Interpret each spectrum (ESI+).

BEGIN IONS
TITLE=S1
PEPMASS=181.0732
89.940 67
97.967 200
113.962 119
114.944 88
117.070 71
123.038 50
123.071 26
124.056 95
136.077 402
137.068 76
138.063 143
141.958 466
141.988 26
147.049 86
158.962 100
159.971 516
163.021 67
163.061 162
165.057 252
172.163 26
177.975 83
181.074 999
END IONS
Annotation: Likely inorganic or metal-containing ion. A better scan would help confirm this. Observed at 0.7 min.

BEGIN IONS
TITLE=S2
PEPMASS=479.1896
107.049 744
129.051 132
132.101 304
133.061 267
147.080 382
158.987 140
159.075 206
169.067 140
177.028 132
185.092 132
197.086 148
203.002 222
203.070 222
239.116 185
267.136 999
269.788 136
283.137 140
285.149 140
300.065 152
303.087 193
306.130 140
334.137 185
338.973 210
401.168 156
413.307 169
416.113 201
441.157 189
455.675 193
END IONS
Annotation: Tentative composition C24H31O10+. A better scan would help confirm this. Observed at 3.4 min.

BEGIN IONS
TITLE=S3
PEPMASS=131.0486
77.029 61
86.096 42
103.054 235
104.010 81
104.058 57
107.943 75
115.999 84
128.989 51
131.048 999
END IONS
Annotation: Neutral losses: CO to 103.054. By mass alone: 103.054 C8H7+. No formula scored well. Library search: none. Observed at 3.4 min.

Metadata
Organism: Homo sapiens
Instrument: maXis 4G
Preparation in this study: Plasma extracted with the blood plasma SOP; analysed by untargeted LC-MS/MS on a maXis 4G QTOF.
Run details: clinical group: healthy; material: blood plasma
Dataset: Nobel twin study blood plasma
Repository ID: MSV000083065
